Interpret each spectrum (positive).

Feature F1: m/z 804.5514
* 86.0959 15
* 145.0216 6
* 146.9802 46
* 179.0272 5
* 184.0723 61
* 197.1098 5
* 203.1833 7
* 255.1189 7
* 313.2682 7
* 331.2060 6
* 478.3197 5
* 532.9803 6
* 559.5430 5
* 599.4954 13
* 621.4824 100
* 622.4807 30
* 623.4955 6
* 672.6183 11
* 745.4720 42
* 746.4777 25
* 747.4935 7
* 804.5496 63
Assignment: Ion formula C44H80NNaO8P+; adduct and structure open. Retention time: 11.3 min.

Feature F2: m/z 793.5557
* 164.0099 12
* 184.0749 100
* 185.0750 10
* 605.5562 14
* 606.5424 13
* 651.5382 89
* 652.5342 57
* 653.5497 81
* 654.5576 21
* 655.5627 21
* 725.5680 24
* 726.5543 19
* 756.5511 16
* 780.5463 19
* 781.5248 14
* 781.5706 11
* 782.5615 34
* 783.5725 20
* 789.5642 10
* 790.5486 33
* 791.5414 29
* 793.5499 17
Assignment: Tentative composition C45H79NO8P+. The selected precursor is its M+1 isotope peak. Retention time: 13.2 min.

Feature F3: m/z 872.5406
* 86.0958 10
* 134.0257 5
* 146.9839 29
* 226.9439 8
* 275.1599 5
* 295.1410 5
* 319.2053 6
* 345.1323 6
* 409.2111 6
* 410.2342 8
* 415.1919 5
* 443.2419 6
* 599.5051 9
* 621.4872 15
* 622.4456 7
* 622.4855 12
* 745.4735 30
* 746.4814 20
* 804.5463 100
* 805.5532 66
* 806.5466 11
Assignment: Tentative composition C47H80NNaO10P+. This ion alone may not settle the call. Retention time: 13.1 min.

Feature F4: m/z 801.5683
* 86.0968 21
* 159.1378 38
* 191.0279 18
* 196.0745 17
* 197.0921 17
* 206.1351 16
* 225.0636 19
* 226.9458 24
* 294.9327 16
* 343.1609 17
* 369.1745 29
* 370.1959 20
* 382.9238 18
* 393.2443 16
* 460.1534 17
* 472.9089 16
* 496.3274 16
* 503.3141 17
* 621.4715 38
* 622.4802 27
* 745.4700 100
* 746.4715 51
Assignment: Fragments with one fitting formula: 159.1378 C9H19O2+, 86.0968 C5H12N+. Possible markers: 86.0968 (leucine or isoleucine immonium). Retention time: 11.0 min.

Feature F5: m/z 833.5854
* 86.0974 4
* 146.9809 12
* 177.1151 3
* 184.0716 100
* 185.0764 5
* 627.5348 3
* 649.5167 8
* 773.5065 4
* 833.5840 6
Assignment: Tentative composition C48H83NO8P+. The selected precursor is its M+1 isotope peak. Retention time: 9.7 min.

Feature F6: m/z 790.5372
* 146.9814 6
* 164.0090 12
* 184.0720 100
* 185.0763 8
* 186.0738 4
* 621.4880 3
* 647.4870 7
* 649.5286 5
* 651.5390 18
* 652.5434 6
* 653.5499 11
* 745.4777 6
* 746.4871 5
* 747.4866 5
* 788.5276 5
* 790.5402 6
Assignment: Tentative composition C45H77NO8P+. This scan alone may not settle the call. Retention time: 13.2 min.

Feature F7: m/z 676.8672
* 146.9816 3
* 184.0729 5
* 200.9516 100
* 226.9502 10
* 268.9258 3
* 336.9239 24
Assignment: Likely inorganic or metal-containing ion. Retention time: 13.2 min.

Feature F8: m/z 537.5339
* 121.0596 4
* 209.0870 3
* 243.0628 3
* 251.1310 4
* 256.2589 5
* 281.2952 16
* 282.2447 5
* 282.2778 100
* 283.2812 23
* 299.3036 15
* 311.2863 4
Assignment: Ion formula C34H69N2O2+; adduct and structure open. This scan alone may not settle the call. Retention time: 10.1 min.

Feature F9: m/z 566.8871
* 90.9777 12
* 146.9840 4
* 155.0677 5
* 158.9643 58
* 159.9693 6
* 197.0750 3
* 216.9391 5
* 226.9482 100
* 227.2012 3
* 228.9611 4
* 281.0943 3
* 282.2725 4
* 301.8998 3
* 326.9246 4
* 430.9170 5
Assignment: Likely inorganic or metal-containing ion. Retention time: 13.3 min.

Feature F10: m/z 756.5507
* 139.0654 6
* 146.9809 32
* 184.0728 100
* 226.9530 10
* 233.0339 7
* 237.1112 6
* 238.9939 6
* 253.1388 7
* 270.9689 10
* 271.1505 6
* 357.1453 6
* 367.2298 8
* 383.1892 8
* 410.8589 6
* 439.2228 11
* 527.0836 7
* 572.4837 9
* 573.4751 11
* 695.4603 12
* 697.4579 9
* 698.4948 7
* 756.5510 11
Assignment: C42H79NO8P+; most likely C42H78NO8P as [M+H]+. No structure assigned. Retention time: 13.0 min.
Peak assignments: 237.1112: C13H17O4+; 357.1453: C17H26O6P+; 572.4837: C40H62NO+; 573.4751: C36H63NO4+•; 756.5510: C42H79NO8P+ precursor

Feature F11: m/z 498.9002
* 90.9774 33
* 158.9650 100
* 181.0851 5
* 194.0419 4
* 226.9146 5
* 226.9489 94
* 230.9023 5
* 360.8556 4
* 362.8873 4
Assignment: Probably not a sample metabolite as such: salt cluster ion, C7H3O10F6Na6+. Retention time: 13.3 min.

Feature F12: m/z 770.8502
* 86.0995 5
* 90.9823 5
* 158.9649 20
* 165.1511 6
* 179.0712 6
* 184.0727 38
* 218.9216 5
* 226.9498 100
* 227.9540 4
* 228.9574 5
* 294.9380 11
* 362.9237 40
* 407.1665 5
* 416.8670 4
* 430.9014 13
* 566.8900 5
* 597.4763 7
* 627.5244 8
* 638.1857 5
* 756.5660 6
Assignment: Probably not a sample metabolite as such: salt cluster ion, C11H7O18F6Na10+. This scan alone may not settle the call. Retention time: 13.3 min.

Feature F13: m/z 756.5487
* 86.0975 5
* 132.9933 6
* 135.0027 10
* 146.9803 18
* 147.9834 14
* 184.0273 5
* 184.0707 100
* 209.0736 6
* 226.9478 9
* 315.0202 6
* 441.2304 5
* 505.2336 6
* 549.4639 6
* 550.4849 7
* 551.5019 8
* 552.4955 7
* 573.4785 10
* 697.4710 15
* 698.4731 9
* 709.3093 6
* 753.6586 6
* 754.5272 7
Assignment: Tentative composition C42H79NO8P+. This scan alone may not settle the call. Retention time: 13.1 min.

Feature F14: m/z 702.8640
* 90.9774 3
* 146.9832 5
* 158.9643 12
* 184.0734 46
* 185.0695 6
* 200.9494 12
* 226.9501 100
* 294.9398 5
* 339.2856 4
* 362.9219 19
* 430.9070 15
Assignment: Probably not a sample metabolite as such: salt cluster ion, C10H6O16F6Na9+. This scan alone may not settle the call. Retention time: 13.3 min.

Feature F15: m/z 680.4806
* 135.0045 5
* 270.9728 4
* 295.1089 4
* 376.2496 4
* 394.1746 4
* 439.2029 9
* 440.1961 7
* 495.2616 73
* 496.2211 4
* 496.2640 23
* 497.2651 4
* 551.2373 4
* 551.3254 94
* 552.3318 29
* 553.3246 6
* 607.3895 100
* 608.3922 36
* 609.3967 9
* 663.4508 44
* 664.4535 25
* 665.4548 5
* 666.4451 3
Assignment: Tentative composition C42H67NO4P+. This scan alone may not settle the call. Retention time: 12.0 min.

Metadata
Species: Mus musculus
MS platform: maXis 4G
This injection: extract: methanol-water (7:3); treatment: glycocholic acid gavage; material: liver
Data set: Bile acids gavage experiment
Keywords: bile acids, mice
Accession: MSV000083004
